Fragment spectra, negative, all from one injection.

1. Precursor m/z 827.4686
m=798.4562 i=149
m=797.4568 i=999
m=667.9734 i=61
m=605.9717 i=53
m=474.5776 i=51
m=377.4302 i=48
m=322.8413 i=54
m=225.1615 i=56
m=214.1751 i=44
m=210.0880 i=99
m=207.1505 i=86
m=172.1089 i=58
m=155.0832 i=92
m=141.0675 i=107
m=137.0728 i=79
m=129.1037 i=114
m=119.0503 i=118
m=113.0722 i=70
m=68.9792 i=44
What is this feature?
Small ions: 172.1089 C7H14N3O2-, 155.0832 C7H11N2O2-, 141.0675 C6H9N2O2-, 137.0728 C7H9N2O-, 129.1037 C6H13N2O-, 113.0722 C5H9N2O-. Formula: undetermined. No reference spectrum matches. Energy setting: 27.5.

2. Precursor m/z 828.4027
m=786.4014 i=152
m=785.3973 i=999 <C39H61O16- loss of HNCO>
m=668.8339 i=41
m=473.4184 i=44
m=405.2668 i=255 <C27H35NO2-•>
m=387.2526 i=107
m=369.2443 i=62 <C24H33O3->
m=343.2649 i=50 <C23H35O2->
m=341.2485 i=45 <C23H33O2->
m=325.2557 i=74
m=260.2232 i=41 <C14H30NO3->
m=246.0044 i=42
m=190.8757 i=42
m=113.0247 i=73 <C5H5O3->
m=101.0246 i=87 <C4H5O3->
m=89.0246 i=157 <C3H5O3->
m=85.0296 i=43 <C4H5O2->
m=71.0139 i=195 <C3H3O2->
m=61.9883 i=101
m=59.0138 i=301 <C2H3O2->
What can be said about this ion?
Tentative composition C40H62NO17-. Energy setting: 27.5.

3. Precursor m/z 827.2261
m=165.0558 i=999 <C9H9O3->
m=122.0375 i=313 <C7H6O2-•>
Annotation?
Tentative composition C36H43O22-. Energy setting: 27.5.

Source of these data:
Study organism: Leonurus japonicus
Instrument: Q Exactive
Dataset: Reference metabolome of Leonurus japonicus, several tissues, redundant spectra removed
